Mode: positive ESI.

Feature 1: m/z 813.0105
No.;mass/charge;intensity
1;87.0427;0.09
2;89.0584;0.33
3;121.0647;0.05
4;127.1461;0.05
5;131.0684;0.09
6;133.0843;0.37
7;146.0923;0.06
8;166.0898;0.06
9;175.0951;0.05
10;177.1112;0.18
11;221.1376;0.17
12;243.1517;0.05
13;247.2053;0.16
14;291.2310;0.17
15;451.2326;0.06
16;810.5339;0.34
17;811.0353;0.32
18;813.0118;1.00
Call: By mass alone: 121.0647 C8H9O+, 89.0584 C4H9O2+, 87.0427 C4H7O2+. RT = 371 s

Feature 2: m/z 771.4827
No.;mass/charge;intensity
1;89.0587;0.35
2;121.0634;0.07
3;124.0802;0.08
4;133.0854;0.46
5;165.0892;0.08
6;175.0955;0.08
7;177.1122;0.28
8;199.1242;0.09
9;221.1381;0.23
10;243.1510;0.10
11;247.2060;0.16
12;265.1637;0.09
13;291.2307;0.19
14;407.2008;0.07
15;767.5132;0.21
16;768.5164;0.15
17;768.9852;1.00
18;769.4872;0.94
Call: Best ion formula, uncertain: C39H72NaO13+. A better scan would help confirm this. RT = 372 s

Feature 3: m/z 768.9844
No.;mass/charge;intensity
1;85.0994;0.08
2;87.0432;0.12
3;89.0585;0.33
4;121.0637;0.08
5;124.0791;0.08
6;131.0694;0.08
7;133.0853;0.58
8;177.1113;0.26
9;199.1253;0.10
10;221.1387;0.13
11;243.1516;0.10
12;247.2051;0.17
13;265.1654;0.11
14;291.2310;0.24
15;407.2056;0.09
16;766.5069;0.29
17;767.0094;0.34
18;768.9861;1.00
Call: By mass alone: 89.0585 C4H9O2+, 87.0432 C4H7O2+. RT = 372 s

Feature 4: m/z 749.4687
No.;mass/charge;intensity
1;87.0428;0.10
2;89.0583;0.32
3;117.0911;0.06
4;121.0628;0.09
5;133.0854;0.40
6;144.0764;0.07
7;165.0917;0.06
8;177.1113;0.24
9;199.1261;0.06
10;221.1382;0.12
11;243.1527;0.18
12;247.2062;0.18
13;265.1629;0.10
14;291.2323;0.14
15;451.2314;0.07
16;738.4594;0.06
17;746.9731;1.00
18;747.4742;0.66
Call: By mass alone: 117.0911 C6H13O2+, 87.0428 C4H7O2+. RT = 373 s

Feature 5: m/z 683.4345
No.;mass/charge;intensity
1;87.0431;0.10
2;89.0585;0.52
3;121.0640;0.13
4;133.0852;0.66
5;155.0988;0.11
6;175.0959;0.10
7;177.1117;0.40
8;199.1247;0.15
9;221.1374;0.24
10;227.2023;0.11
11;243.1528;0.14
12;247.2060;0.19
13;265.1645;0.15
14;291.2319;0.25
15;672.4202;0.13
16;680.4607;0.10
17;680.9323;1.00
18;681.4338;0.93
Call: By mass alone: 89.0585 C4H9O2+, 87.0431 C4H7O2+. RT = 373 s

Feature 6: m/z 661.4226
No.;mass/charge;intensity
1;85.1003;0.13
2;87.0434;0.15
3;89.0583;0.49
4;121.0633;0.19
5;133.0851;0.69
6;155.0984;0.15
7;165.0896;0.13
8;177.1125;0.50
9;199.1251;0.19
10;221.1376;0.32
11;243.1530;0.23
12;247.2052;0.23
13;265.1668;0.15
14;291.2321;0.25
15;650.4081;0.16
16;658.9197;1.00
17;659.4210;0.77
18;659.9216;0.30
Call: By mass alone: 87.0434 C4H7O2+, 85.1003 C6H13+. RT = 374 s

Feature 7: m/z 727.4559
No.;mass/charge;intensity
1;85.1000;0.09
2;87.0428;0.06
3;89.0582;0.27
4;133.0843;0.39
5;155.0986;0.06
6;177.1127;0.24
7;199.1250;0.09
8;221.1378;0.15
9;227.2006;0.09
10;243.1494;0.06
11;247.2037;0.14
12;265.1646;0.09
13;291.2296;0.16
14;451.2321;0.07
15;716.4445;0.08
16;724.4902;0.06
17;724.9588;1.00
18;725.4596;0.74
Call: By mass alone: 87.0428 C4H7O2+, 85.1000 C6H13+. RT = 374 s

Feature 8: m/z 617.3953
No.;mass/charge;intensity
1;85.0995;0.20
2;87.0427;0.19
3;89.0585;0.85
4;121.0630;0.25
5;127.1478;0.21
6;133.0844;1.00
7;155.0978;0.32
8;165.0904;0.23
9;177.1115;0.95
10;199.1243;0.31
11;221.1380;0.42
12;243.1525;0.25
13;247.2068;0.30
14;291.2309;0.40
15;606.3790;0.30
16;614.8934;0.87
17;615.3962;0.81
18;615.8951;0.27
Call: By mass alone: 127.1478 C9H19+, 89.0585 C4H9O2+. RT = 374 s

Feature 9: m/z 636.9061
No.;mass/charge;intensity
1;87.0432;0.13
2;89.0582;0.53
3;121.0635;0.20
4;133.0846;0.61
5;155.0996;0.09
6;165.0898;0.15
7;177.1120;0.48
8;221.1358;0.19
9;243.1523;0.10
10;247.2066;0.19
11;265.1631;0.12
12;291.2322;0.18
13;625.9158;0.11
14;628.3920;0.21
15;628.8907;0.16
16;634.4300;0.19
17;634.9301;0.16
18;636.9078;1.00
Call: By mass alone: 87.0432 C4H7O2+. RT = 374 s

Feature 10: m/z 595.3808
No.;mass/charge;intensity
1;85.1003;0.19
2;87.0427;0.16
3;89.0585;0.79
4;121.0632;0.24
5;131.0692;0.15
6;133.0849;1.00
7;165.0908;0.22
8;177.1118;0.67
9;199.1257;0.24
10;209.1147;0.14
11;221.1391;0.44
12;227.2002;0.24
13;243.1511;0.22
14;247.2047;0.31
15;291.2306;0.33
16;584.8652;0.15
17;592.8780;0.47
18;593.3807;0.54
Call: Likely formula C31H56O9 ([M+Na]+, ion C31H56NaO9+). Confidence 0.74. RT = 375 s.
Peaks:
- m/z 291.2306 C19H31O2+
- m/z 247.2047 C17H27O+
- m/z 227.2002 C14H27O2+
- m/z 209.1147 C10H18NaO3+
- m/z 165.0908 C10H13O2+
- m/z 131.0692 C6H11O3+
- m/z 85.1003 C6H13+
Possible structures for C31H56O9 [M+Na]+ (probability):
- 0.31 CCCCCCCCCc1ccc(OCCOCCOCCOCCOCCOCCOCCOCCO)cc1
- 0.17 CCCCCCC(C)(C)c1ccc(OCCOCCOCCOCCOCCOCCOCCOCCO)cc1
- 0.52 other

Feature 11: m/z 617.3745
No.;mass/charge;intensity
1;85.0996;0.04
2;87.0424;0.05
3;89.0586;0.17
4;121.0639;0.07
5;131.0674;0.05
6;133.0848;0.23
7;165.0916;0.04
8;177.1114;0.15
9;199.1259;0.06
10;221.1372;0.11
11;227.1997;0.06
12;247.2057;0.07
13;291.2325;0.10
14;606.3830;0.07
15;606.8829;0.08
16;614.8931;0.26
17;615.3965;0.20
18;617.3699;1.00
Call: By mass alone: 89.0586 C4H9O2+. RT = 375 s

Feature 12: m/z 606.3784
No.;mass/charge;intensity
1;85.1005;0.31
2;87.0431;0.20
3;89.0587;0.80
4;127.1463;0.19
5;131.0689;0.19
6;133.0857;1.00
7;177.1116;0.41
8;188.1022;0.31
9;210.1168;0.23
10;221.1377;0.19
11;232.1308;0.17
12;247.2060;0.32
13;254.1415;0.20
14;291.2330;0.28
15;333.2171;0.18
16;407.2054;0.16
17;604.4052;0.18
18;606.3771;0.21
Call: By mass alone: 89.0587 C4H9O2+, 87.0431 C4H7O2+, 85.1005 C6H13+. RT = 375 s

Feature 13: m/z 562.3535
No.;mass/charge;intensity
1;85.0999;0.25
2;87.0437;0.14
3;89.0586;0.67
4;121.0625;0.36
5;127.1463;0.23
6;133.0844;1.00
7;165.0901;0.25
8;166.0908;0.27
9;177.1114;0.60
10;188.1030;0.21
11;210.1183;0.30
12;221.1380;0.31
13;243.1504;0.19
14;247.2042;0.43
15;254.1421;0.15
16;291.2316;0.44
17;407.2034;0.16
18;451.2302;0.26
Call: Best ion formula, uncertain: C26H53NNaO10+. This ion alone may not settle the call. Confidence 0.52. RT = 376 s.
Peaks:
- m/z 291.2316 C19H31O2+
- m/z 247.2042 C17H27O+
- m/z 221.1380 C10H21O5+
- m/z 177.1114 C8H17O4+
- m/z 165.0901 C10H13O2+
- m/z 121.0625 C6H10NaO+
- m/z 89.0586 C4H9O2+
- m/z 87.0437 C4H7O2+
- m/z 85.0999 C6H13+

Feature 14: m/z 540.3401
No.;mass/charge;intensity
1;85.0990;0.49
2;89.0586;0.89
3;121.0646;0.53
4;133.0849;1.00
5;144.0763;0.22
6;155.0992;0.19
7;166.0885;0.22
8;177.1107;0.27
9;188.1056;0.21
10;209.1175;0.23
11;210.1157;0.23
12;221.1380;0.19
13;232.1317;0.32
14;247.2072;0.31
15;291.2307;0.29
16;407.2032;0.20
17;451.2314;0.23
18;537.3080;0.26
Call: By mass alone: 121.0646 C8H9O+, 89.0586 C4H9O2+. RT = 377 s

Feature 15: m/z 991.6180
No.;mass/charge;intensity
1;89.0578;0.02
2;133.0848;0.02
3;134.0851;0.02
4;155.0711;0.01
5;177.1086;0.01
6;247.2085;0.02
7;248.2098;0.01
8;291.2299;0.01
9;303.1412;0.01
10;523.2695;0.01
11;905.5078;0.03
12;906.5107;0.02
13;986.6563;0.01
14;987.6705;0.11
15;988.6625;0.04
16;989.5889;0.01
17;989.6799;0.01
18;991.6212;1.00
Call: Best ion formula, uncertain: C49H92NaO18+. This ion alone may not settle the call. RT = 377 s

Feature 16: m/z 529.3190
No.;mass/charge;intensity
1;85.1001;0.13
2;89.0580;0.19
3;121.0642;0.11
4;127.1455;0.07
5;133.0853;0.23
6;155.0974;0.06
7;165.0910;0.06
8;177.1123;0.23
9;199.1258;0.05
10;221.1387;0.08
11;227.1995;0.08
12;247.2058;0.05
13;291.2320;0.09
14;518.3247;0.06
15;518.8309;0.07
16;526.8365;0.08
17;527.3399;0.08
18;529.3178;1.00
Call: By mass alone: 85.1001 C6H13+. RT = 377 s

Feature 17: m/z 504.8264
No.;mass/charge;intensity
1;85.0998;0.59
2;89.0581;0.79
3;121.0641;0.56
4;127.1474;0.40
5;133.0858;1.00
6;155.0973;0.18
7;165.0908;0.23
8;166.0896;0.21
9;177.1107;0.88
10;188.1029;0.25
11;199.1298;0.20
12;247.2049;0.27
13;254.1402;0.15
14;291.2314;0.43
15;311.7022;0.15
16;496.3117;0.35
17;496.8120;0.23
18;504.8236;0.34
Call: By mass alone: 133.0858 C6H13O3+, 127.1474 C9H19+. RT = 378 s

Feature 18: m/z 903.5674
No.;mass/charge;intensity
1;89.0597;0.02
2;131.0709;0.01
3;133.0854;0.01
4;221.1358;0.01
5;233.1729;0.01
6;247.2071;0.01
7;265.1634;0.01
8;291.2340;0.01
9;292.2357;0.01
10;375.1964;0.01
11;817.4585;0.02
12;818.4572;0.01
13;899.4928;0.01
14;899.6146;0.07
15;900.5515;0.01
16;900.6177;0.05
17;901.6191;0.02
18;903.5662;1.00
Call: Best ion formula, uncertain: C45H84NaO16+. This ion alone may not settle the call. RT = 379 s

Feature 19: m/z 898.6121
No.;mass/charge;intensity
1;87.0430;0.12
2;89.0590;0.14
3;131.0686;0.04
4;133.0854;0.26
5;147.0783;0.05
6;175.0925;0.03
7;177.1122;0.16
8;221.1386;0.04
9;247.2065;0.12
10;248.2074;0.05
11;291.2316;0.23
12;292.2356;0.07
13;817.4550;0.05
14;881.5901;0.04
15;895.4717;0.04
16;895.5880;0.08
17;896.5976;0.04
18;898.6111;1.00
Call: Tentatively CCCCCCCCCc1ccc(OCCOCCOCCOCCOCCOCCOCCOCCOCCOCCOCCOCCOCCOCCOCCO)cc1 or a related isomer (C45H84O16, [M+NH4]+). Confidence 0.50. RT = 379 s.
Peaks:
- m/z 898.6111 precursor
- m/z 291.2316 C19H31O2+
- m/z 221.1386 C10H21O5+
- m/z 177.1122 C8H17O4+
- m/z 133.0854 C6H13O3+
- m/z 89.0590 C4H9O2+
- m/z 87.0430 C4H7O2+
Possible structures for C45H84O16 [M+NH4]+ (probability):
- 0.19 CCCCCCCCCc1ccc(OCCOCCOCCOCCOCCOCCOCCOCCOCCOCCOCCOCCOCCOCCOCCO)cc1
- 0.11 CCCCCCC(C)(C)c1ccc(OCCOCCOCCOCCOCCOCCOCCOCCOCCOCCOCCOCCOCCOCCOCCO)cc1
- 0.70 other

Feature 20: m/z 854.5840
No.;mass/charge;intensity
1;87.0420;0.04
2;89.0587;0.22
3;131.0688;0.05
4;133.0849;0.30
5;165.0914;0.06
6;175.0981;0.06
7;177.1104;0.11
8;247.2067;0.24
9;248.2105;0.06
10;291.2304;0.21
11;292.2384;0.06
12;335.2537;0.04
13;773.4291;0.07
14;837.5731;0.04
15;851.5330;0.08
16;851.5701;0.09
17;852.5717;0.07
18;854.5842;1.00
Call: Best ion formula, uncertain: C43H84NO15+. A better scan would help confirm this. RT = 379 s

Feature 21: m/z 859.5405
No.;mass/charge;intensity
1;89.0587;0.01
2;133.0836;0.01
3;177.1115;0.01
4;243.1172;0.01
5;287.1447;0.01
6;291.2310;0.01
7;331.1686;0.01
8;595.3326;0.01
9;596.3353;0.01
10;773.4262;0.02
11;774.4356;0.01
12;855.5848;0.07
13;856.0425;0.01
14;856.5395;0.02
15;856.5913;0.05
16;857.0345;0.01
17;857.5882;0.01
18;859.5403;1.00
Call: Best ion formula, uncertain: C43H80NaO15+. RT = 380 s

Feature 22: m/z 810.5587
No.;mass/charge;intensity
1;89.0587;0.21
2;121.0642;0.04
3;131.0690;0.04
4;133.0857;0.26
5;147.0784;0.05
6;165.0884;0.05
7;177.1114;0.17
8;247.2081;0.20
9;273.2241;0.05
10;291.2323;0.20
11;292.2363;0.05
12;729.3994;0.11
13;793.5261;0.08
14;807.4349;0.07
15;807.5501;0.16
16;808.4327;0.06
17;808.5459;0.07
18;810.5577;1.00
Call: Best ion formula, uncertain: C41H80NO14+. A better scan would help confirm this. RT = 380 s

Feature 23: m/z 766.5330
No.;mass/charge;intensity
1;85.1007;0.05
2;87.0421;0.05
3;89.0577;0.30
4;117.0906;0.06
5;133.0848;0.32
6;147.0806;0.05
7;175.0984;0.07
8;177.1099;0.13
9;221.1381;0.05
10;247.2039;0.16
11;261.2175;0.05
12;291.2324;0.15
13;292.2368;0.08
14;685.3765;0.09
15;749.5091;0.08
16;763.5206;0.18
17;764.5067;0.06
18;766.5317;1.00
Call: Best ion formula, uncertain: C39H76NO13+. RT = 381 s

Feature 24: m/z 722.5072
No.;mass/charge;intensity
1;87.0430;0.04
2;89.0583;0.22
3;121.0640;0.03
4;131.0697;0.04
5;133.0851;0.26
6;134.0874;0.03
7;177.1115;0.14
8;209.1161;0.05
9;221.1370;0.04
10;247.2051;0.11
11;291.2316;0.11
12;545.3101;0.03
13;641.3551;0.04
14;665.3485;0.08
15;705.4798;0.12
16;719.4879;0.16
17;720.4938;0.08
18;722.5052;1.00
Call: [M+NH4]+ of C37H68O12; best candidate, uncertain: CCCCCCCCCc1ccc(OCCOCCOCCOCCOCCOCCOCCOCCOCCOCCOCCO)cc1. Confidence 0.65. RT = 381 s.
Peaks:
- m/z 722.5052 precursor
- m/z 705.4798 C37H69O12+ (loss of NH3)
- m/z 291.2316 C19H31O2+
- m/z 247.2051 C17H27O+
- m/z 221.1370 C10H21O5+
- m/z 209.1161 C12H17O3+
- m/z 177.1115 C8H17O4+
- m/z 133.0851 C6H13O3+
- m/z 131.0697 C6H11O3+
- m/z 121.0640 C8H9O+
- m/z 87.0430 C4H7O2+
Possible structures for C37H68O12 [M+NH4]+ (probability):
- 0.65 CCCCCCCCCc1ccc(OCCOCCOCCOCCOCCOCCOCCOCCOCCOCCOCCO)cc1
- 0.35 other

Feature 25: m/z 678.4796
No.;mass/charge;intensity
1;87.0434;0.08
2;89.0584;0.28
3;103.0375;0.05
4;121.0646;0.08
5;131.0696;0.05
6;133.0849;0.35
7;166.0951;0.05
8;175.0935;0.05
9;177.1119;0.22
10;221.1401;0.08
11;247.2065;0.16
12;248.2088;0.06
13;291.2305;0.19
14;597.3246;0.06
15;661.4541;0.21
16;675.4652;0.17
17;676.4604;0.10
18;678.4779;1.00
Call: Best ion formula, uncertain: C35H68NO11+. Confidence 0.78. RT = 382 s.
Peaks:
- m/z 678.4779 precursor
- m/z 661.4541 C35H65O11+ (loss of NH3)
- m/z 291.2305 C19H31O2+
- m/z 221.1401 C13H19NO2+•
- m/z 177.1119 C8H17O4+
- m/z 133.0849 C6H13O3+
- m/z 131.0696 C6H11O3+
- m/z 121.0646 C8H9O+
- m/z 89.0584 C4H9O2+
- m/z 87.0434 C4H7O2+

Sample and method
Species: Homo sapiens
Acquired on: maXis
Study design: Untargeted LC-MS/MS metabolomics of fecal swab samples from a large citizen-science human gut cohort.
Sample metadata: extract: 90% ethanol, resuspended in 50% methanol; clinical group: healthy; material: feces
Data set: AmericanGut3K dataset
